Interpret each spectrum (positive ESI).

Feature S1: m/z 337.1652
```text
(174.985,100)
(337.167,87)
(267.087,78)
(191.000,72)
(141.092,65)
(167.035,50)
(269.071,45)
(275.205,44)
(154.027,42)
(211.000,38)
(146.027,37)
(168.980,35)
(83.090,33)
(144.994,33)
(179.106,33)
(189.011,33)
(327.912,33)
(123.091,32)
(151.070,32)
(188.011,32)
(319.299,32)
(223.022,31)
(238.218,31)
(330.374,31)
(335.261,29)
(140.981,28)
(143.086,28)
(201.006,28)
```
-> By mass alone: 143.086 C11H11+, 141.092 C8H13O2+. RT = 434 s

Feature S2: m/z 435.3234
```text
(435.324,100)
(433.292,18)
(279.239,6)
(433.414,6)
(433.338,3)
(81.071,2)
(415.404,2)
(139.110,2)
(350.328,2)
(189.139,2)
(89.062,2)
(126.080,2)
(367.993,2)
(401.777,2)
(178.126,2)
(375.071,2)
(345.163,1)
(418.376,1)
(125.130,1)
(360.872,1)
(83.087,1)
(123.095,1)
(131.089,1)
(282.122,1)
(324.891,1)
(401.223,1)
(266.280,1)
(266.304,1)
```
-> Best ion formula, uncertain: C30H43O2+. This ion alone may not settle the call. RT = 453 s

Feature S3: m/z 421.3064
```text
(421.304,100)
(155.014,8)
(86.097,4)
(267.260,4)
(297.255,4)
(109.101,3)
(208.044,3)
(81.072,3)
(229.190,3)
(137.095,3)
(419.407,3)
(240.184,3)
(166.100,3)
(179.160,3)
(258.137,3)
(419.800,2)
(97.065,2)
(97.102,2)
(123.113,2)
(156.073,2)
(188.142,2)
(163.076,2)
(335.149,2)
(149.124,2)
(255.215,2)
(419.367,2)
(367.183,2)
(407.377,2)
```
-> By mass alone: 109.101 C8H13+, 97.102 C7H13+, 86.097 C5H12N+. Possible markers: 86.097 (leucine or isoleucine immonium). RT = 461 s

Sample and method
Species: Homo sapiens
Instrument: impact
Preparation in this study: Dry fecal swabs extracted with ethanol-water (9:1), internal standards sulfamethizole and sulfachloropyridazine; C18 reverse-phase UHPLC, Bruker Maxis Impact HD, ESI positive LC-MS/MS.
This injection: clinical group: healthy; method: C18 reverse phase, ESI positive, Maxis Impact HD; material: feces; time: day 12; extract: ethanol-water (9:1)
Title: Malawi Legume Study
